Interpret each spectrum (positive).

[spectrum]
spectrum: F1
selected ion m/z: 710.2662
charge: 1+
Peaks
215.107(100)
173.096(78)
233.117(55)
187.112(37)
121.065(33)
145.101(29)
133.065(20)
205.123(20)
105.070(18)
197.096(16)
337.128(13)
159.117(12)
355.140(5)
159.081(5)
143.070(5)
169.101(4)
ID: Formula candidates: C33H44NO16+ (93% of fragment height). Top candidate: [M+NH4]+ of C33H40O16. Assuming C33H44NO16+: fragment formulas: 355.140 C17H23O8+, 337.128 C17H21O7+, 233.117 C14H17O3+, 215.107 C14H15O2+, 205.123 C13H17O2+, 197.096 C14H13O+, 187.112 C13H15O+, 173.096 C12H13O+, 169.101 C13H13+, 159.117 C12H15+, 159.081 C11H11O+, 145.101 C11H13+, 143.070 C7H11O3+, 133.065 C9H9O+, 121.065 C8H9O+, 105.070 C8H9+. Elutes at 3.4 min.

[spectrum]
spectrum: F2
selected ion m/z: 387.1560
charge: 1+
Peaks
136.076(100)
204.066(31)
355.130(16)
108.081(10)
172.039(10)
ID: Mass differences fit CH4O to 355.130. Formula candidates: C20H23N2O6+ (100% of fragment height). Top candidate: [M+H]+ of C20H22N2O6. Assuming C20H23N2O6+: fragment formulas: 355.130 C19H19N2O5+, 204.066 C11H10NO3+, 172.039 C10H6NO2+, 136.076 C8H10NO+, 108.081 C7H10N+. Elutes at 3.4 min.

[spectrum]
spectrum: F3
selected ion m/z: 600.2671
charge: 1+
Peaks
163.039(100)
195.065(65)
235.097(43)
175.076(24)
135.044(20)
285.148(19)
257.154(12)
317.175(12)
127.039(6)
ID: Fragments with one fitting formula: 127.039 C6H7O3+. Formula candidates: C28H42NO13+ (91% of fragment height). Elutes at 3.4 min.

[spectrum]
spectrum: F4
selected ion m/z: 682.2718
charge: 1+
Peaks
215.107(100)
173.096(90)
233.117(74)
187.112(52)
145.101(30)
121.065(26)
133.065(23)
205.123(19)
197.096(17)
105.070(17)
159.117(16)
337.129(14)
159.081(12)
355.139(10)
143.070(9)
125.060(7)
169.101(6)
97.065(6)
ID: Formula candidates: C32H44NO15+ (100% of fragment height). Top candidate: [M+NH4]+ of C32H40O15. Assuming C32H44NO15+: assigned ions: 355.139 C17H23O8+, 337.129 C17H21O7+, 233.117 C14H17O3+, 215.107 C14H15O2+, 205.123 C13H17O2+, 197.096 C14H13O+, 187.112 C13H15O+, 173.096 C12H13O+, 169.101 C13H13+, 159.117 C12H15+, 159.081 C11H11O+, 145.101 C11H13+, 143.070 C7H11O3+, 133.065 C9H9O+, 125.060 C7H9O2+, 121.065 C8H9O+, 105.070 C8H9+, 97.065 C6H9O+. Elutes at 3.4 min.

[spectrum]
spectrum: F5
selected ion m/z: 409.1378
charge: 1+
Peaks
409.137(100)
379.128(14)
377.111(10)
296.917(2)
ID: Best ion formula, uncertain: C20H22N2NaO6+. (p = 0.60). Elutes at 3.4 min.
Fragment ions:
409.137 = C20H22N2NaO6+ (precursor)
379.128 = C19H20N2NaO5+ loss of CH2O
377.111 = C19H18N2NaO5+ loss of CH4O

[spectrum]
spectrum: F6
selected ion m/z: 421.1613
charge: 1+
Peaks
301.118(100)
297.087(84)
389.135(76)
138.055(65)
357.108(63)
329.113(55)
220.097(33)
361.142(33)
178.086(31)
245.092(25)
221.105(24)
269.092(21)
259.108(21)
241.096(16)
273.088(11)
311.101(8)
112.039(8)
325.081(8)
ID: Reads as metal adduct ion. (p = 0.59). Elutes at 3.4 min.

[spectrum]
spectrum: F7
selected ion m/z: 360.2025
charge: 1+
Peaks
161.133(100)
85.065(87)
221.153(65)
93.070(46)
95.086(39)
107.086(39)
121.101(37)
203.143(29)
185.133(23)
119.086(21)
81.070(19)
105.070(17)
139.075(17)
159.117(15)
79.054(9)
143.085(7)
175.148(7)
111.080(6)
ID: Ion C17H30NO7+, likely [M+NH4]+ of C17H26O7; structure open. This ion alone may not settle the call. (p = 0.82). Elutes at 3.4 min.
Fragment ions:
221.153 = C14H21O2+
203.143 = C14H19O+
185.133 = C14H17+
175.148 = C13H19+
161.133 = C12H17+
159.117 = C12H15+
143.085 = C11H11+
139.075 = C8H11O2+
121.101 = C9H13+
119.086 = C9H11+
111.080 = C7H11O+
107.086 = C8H11+
105.070 = C8H9+
95.086 = C7H11+
93.070 = C7H9+
85.065 = C5H9O+
81.070 = C6H9+
79.054 = C6H7+

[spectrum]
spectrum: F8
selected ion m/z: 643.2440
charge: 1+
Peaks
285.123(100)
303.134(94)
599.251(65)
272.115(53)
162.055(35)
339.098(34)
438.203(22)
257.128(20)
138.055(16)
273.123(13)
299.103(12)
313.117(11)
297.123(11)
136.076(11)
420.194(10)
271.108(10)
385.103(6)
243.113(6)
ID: Fragments with one fitting formula: 138.055 C7H8NO2+, 136.076 C8H10NO+. Elutes at 3.5 min.

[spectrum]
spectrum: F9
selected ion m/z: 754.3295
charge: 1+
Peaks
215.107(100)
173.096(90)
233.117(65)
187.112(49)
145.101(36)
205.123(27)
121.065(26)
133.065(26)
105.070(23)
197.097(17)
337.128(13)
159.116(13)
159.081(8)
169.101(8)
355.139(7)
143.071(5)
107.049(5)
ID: Best ion formula, uncertain: C36H52NO16+. (p = 0.54). Elutes at 3.5 min.
Fragment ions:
355.139 = C17H23O8+
337.128 = C17H21O7+
233.117 = C14H17O3+
215.107 = C14H15O2+
205.123 = C13H17O2+
197.097 = C14H13O+
187.112 = C13H15O+
173.096 = C12H13O+
169.101 = C13H13+
159.116 = C12H15+
159.081 = C11H11O+
145.101 = C11H13+
143.071 = C7H11O3+
133.065 = C9H9O+
121.065 = C8H9O+
107.049 = C7H7O+
105.070 = C8H9+

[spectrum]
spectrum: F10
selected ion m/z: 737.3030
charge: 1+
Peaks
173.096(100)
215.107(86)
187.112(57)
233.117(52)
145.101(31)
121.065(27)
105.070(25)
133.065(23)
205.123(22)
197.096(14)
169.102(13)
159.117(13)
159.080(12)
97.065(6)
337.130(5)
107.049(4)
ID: Formula candidates: C36H49O16+ (95% of fragment height). Top candidate: [M+H]+ of C36H48O16. Assuming C36H49O16+: assigned ions: 233.117 C14H17O3+, 215.107 C14H15O2+, 205.123 C13H17O2+, 197.096 C14H13O+, 187.112 C13H15O+, 173.096 C12H13O+, 169.102 C13H13+, 159.117 C12H15+, 159.080 C11H11O+, 145.101 C11H13+, 133.065 C9H9O+, 121.065 C8H9O+, 107.049 C7H7O+, 105.070 C8H9+, 97.065 C6H9O+. Elutes at 3.5 min.

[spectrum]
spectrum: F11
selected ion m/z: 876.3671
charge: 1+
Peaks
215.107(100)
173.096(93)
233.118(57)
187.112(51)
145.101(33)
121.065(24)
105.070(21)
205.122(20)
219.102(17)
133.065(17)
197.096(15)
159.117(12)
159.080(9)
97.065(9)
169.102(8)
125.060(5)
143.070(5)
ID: Fragments with one fitting formula: 159.117 C12H15+, 145.101 C11H13+, 125.060 C7H9O2+, 121.065 C8H9O+, 105.070 C8H9+, 97.065 C6H9O+. Elutes at 3.5 min.

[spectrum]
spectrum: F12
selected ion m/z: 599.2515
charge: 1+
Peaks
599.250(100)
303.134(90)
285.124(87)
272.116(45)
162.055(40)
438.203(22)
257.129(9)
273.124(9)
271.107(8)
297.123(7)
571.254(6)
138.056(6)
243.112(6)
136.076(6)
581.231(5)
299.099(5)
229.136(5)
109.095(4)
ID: Ion C33H35N4O7+, likely [M+H]+ of C33H34N4O7; structure open. (p = 0.86). Elutes at 3.6 min.
Structure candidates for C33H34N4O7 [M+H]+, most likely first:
0.06 C=CC1=C(C)C(=Cc2[nH]c(C=C3N=C(C=C4NC(=O)C(C)=C4C4CO4)C(C)=C3CCC(=O)O)c(CCC(=O)O)c2C)NC1=O (in silico)
0.03 C=CC1=C(C)C(=Cc2[nH]c(C(=O)c3[nH]c(C=C4NC(=O)C(C)=C4CCC(=O)O)c(CCC(=O)O)c3C)c(C)c2C=C)NC1=O
0.03 C=CC1=C(C)C(=Cc2[nH]c(C(=O)c3[nH]c(C=C4NC(=O)C(C)=C4C=C)c(C)c3CCC(=O)O)c(CCC(=O)O)c2C)NC1=O
0.88 other
Fragment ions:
599.250 = C33H35N4O7+ (precursor)
571.254 = C32H35N4O6+ loss of CO
438.203 = C24H28N3O5+
303.134 = C16H19N2O4+
299.099 = C11H15N4O6+
297.123 = C17H17N2O3+
285.124 = C16H17N2O3+
273.124 = C15H17N2O3+
272.116 = C15H16N2O3+•
271.107 = C15H15N2O3+
257.129 = C15H17N2O2+
162.055 = C9H8NO2+
138.056 = C7H8NO2+
136.076 = C8H10NO+

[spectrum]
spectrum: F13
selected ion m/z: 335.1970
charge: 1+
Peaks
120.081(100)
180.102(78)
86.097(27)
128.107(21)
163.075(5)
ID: Tentatively COC(=O)C(Cc1ccccc1)NC(=O)C(CC(C)C)NC(C)=O or a related isomer (C18H26N2O4, [M+H]+). (p = 0.63). Elutes at 3.7 min.
Structure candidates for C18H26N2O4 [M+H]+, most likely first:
0.63 COC(=O)C(Cc1ccccc1)NC(=O)C(CC(C)C)NC(C)=O
0.37 other
Fragment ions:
180.102 = C10H14NO2+
163.075 = C10H11O2+
128.107 = C7H14NO+
120.081 = C8H10N+
86.097 = C5H12N+

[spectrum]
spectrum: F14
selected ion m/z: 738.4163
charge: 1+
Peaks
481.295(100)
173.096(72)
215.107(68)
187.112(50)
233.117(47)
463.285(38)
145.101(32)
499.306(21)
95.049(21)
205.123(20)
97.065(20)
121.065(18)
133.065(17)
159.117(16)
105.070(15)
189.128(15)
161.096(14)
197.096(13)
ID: Fragments with one fitting formula: 159.117 C12H15+, 145.101 C11H13+, 121.065 C8H9O+, 105.070 C8H9+, 97.065 C6H9O+, 95.049 C6H7O+. Elutes at 3.7 min.

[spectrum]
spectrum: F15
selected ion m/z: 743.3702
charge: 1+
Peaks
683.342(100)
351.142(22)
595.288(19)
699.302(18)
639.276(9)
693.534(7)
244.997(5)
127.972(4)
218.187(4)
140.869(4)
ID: Best ion formula, uncertain: C36H56NO15+. The selected precursor is its M+1 isotope peak. Elutes at 3.7 min.

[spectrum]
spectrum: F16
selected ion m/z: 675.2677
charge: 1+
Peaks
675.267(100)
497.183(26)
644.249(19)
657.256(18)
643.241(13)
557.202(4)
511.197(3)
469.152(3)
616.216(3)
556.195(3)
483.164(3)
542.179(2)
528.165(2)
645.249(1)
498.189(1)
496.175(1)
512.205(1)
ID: Mass differences fit H2O to 657.256, CH4O to 643.241. Formula candidates: C32H40FN4O11+ (97% of fragment height); C38H40N2NaO8+ (98% of fragment height). Top candidate: [M+H]+ of C32H39FN4O11. Assuming C32H40FN4O11+: assigned ions: 657.256 C32H38FN4O10+, 643.241 C31H36FN4O10+, 483.164 C26H27O9+. Elutes at 4.7 min.

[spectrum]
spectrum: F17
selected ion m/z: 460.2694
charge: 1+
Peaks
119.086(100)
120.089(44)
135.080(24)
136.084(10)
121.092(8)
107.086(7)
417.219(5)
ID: Best ion formula, uncertain: C26H38NO6+. A better scan would help confirm this. (p = 0.79). Elutes at 4.8 min.
Fragment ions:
135.080 = C9H11O+
119.086 = C9H11+
107.086 = C8H11+

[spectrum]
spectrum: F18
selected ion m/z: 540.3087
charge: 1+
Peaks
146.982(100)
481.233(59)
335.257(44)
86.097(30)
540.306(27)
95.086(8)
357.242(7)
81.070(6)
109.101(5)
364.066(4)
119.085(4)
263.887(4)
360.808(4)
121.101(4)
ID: Ion C26H48NNaO7P+, likely [M+Na]+ of C26H48NO7P; structure open. A better scan would help confirm this. (p = 0.87). Elutes at 4.8 min.
Fragment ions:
540.306 = C26H48NNaO7P+ (precursor)
481.233 = C23H39NaO7P+ loss of C3H9N
146.982 = C2H5NaO4P+
121.101 = C9H13+
119.085 = C9H11+
109.101 = C8H13+
95.086 = C7H11+
86.097 = C5H12N+
81.070 = C6H9+

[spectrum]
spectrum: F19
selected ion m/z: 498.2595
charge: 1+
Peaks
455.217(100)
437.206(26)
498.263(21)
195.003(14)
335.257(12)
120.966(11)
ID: A weak lead: LPE 18:3, C23H42NO7P, [M+Na]+. (p = 0.63). Elutes at 4.9 min.
Fragment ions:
498.263 = C23H42NNaO7P+ (precursor)
455.217 = C21H37NaO7P+ loss of C2H5N
437.206 = C21H35NaO6P+ loss of C2H7NO
195.003 = C3H9NaO6P+

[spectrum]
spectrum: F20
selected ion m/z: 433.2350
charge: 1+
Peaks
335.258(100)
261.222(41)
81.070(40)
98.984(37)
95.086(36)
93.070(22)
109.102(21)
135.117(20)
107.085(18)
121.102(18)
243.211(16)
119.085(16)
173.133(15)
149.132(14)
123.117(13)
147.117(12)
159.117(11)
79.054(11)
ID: Ion C21H38O7P+, likely [M+H]+ of C21H37O7P; structure open. (p = 0.90). Elutes at 5.0 min.
Fragment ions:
335.258 = C21H35O3+ loss of H3PO4
261.222 = C18H29O+
243.211 = C18H27+
173.133 = C13H17+
159.117 = C12H15+
149.132 = C11H17+
147.117 = C11H15+
135.117 = C10H15+
123.117 = C9H15+
121.102 = C9H13+
119.085 = C9H11+
109.102 = C8H13+
107.085 = C8H11+
98.984 = H4O4P+
95.086 = C7H11+
93.070 = C7H9+
81.070 = C6H9+
79.054 = C6H7+

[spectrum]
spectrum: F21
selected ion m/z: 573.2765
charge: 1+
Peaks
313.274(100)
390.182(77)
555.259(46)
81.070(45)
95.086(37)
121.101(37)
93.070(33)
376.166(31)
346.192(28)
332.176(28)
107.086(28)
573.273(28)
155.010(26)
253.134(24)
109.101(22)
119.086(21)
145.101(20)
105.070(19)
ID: Fragments with one fitting formula: 145.101 C11H13+, 121.101 C9H13+, 119.086 C9H11+, 109.101 C8H13+, 107.086 C8H11+, 105.070 C8H9+, 95.086 C7H11+, 93.070 C7H9+, 81.070 C6H9+. Elutes at 5.0 min.

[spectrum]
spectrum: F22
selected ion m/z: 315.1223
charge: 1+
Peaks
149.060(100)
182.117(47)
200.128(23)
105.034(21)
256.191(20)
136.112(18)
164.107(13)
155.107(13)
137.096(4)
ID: [M+H]+ of C18H18O5, probably Diethylene glycol dibenzoate, O=C(OCCOCCOC(=O)c1ccccc1)c1ccccc1. Elutes at 5.0 min.

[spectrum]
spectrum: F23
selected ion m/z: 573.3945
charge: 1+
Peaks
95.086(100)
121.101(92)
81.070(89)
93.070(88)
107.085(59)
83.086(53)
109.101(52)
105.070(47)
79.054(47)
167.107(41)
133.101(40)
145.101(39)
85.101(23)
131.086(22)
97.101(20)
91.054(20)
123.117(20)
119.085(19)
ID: Ion C38H53O4+, likely [2M+H]+ of C19H26O2; structure open. This ion alone may not settle the call. (p = 0.75). Elutes at 5.1 min.
Fragment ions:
167.107 = C10H15O2+
145.101 = C11H13+
133.101 = C10H13+
131.086 = C10H11+
123.117 = C9H15+
121.101 = C9H13+
119.085 = C9H11+
109.101 = C8H13+
107.085 = C8H11+
105.070 = C8H9+
97.101 = C7H13+
95.086 = C7H11+
93.070 = C7H9+
91.054 = C7H7+
85.101 = C6H13+
83.086 = C6H11+
81.070 = C6H9+
79.054 = C6H7+

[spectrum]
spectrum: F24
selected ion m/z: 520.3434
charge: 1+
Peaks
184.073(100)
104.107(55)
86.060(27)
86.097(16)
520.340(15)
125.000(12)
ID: Ion C26H51NO7P+, likely [M+H]+ of C26H50NO7P; structure open. Class: Glycerophospholipids. (p = 0.93). Elutes at 5.1 min.
Fragment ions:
520.340 = C26H51NO7P+ (precursor)
184.073 = C5H15NO4P+
125.000 = C2H6O4P+
104.107 = C5H14NO+
86.097 = C5H12N+
86.060 = C4H8NO+

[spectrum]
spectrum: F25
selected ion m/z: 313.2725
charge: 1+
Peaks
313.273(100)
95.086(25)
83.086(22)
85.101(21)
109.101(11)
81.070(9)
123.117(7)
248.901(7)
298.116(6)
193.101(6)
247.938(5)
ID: Probably MG 16:0, C19H38O4, as [M+H-H2O]+. (p = 0.71). Elutes at 5.1 min.
Fragment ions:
313.273 = C19H37O3+ (precursor)
123.117 = C9H15+
109.101 = C8H13+
95.086 = C7H11+
85.101 = C6H13+
83.086 = C6H11+
81.070 = C6H9+

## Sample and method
Species: Cucumis melo
Mass spectrometer: Q Exactive
Treatment: Pseudomonas 3610
Material: leaf 3
Project: bacterized plants
Tags: Bacterized plants
